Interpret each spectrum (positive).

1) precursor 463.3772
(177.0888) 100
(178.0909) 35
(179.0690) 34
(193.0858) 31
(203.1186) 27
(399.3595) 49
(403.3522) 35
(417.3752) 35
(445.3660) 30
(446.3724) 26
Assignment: Best ion formula, uncertain: C29H51O4+. Some main peaks are unassigned, so the spectrum may be mixed. Retention time: 9.9 min.

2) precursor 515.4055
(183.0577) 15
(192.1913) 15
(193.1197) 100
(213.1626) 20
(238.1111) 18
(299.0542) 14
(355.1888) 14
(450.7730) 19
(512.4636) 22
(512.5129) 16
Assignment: Best ion formula, uncertain: C31H56NaO4+. This ion alone may not settle the call. Some main peaks are unassigned, so the spectrum may be mixed. Retention time: 10.0 min.

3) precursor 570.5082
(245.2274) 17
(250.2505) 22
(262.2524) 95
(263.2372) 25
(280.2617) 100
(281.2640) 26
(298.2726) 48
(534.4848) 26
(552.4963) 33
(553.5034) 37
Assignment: Ion formula C34H68NO5+; adduct and structure open. This scan alone may not settle the call. Retention time: 9.8 min.

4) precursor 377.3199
(183.1161) 16 C14H15+ (loss of C14H26)
(195.1156) 44
(197.1304) 24
(213.1633) 26 C16H21+ (loss of C12H20)
(225.1629) 37 C17H21+ (loss of C11H20)
(237.1626) 41 C18H21+ (loss of C10H20)
(251.1797) 28 C19H23+ (loss of C9H18)
(252.1859) 100 C19H24+•
(253.1883) 25
(255.2608) 16
Assignment: Best ion formula, uncertain: C28H41+. This scan alone may not settle the call. Retention time: 9.8 min.
Possible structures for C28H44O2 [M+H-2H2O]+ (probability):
  1alpha-hydroxyvitamin D2, C=C1C(=CC=C2CCCC3(C)C2CCC3C(C)C=CC(C)C(C)C)CC(O)CC1O (33%)
  CC1=C(C=CC2=CCCC3(C)C2CCC3C(C)C=CC(C)C(C)C)CC(O)CC1O (5%)
  5,6-Epoxyergosterol, CC(C)C(C)C=CC(C)C1CCC2C3=CC4OC45CC(O)CCC5(C)C3CCC21C (3%)
  not listed (59%)

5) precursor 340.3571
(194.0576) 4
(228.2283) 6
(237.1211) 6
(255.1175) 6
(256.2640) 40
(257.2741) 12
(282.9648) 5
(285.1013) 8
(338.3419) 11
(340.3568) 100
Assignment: Best ion formula, uncertain: C22H46NO+. Retention time: 9.8 min.

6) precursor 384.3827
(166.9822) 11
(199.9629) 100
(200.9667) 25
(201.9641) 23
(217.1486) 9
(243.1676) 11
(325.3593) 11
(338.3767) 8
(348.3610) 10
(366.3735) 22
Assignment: Best ion formula, uncertain: C24H50NO2+. Some main peaks are unassigned, so the spectrum may be mixed. Retention time: 9.9 min.

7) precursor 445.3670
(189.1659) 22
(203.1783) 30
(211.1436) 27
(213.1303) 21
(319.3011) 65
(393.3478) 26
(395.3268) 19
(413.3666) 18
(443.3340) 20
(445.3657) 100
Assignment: Best ion formula, uncertain: C29H49O3+. Some main peaks are unassigned, so the spectrum may be mixed. Retention time: 9.8 min.

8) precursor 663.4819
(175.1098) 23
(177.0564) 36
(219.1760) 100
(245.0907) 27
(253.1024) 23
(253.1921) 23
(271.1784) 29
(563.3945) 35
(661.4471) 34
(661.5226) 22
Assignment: Best ion formula, uncertain: C39H67O8+. This scan alone may not settle the call. Retention time: 9.9 min.

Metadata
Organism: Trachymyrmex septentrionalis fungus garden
MS platform: maXis
Method: C18 reversed phase, ESI, maXis Q-TOF
Material: fungus garden
Extract: dichloromethane/methanol
Study: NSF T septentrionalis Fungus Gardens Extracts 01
